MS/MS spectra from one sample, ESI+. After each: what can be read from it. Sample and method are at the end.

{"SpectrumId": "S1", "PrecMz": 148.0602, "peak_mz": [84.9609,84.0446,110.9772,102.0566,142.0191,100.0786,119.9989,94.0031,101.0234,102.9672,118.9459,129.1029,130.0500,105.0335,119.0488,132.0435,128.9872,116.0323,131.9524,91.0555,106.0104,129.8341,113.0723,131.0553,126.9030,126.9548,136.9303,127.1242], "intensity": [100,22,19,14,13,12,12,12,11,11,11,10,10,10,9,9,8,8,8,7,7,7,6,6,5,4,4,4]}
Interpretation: Precursor loses CH2O2 + H2O to 84.0446. C5H10NO4+; most likely C5H9NO4 as [M+H]+. No structure assigned. Some main peaks are unassigned, so the spectrum may be mixed. Observed at 33 s.

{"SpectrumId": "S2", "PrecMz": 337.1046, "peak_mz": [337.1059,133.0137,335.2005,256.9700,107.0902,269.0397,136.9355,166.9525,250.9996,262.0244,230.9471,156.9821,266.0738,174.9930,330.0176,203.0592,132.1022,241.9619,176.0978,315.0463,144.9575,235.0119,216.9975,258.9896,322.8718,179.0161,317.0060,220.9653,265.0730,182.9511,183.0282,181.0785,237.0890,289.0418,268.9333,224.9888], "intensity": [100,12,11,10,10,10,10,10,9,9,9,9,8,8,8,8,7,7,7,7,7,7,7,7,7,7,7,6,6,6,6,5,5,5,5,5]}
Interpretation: Ion formula probably C18H18NaO5+. Observed at 37 s.

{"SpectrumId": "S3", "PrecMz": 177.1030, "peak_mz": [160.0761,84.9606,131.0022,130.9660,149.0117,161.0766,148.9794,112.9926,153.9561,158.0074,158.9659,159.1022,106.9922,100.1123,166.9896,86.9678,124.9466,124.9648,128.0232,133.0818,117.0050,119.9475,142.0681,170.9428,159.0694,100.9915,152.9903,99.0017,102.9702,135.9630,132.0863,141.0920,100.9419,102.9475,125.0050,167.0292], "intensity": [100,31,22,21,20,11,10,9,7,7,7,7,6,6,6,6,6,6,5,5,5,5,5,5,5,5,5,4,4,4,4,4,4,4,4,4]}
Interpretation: Precursor loses NH3 to 160.0761. Ion formula probably C10H13N2O+. Some main peaks are unassigned, so the spectrum may be mixed. Observed at 52 s.

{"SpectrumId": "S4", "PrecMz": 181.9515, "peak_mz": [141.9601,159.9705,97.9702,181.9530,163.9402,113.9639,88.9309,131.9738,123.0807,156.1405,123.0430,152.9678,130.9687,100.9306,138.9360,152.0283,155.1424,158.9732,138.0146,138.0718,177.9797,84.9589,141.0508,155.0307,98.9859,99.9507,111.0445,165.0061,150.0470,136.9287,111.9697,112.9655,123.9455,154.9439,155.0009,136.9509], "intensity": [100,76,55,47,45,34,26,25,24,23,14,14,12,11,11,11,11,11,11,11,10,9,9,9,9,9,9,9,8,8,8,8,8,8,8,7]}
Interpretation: Reads as inorganic or metal-containing ion. Observed at 68 s.

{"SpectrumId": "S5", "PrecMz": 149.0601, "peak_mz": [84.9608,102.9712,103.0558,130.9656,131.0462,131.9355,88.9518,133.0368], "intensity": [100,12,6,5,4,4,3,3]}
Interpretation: Composition C9H9O2+; not identified further. A better scan would help confirm this. Some main peaks are unassigned, so the spectrum may be mixed. Observed at 74 s.

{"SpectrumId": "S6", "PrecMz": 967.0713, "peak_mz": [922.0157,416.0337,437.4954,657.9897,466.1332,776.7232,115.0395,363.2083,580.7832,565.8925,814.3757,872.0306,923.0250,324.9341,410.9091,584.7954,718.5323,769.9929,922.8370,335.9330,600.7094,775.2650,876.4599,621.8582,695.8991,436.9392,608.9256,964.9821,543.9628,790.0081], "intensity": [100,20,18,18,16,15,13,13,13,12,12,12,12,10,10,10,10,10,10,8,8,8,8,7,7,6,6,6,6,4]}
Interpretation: Precursor loses C2H7N to 922.0157. Small ions: 115.0395 C5H7O3+. No formula scored well. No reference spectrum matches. Observed at 87 s.

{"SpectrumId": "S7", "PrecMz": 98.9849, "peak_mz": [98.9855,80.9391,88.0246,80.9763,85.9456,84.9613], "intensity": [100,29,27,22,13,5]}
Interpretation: Reads as inorganic or metal-containing ion. Observed at 155 s.

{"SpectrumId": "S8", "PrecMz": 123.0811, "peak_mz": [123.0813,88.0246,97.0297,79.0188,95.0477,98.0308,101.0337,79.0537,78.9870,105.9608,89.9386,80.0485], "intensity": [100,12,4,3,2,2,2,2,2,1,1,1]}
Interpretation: Small ions: 79.0537 C6H7+, 79.0188 C5H3O+. No formula scored well. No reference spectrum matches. Observed at 175 s.

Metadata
Source: Mus musculus
Acquired on: maXis 4G
Study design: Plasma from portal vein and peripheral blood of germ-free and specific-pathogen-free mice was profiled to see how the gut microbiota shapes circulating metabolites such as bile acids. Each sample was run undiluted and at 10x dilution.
Sample metadata: setting: germ-free; extract: methanol; dose: undiluted; material: peripheral blood plasma
Study: GF vs SPF murine portal peripheral blood
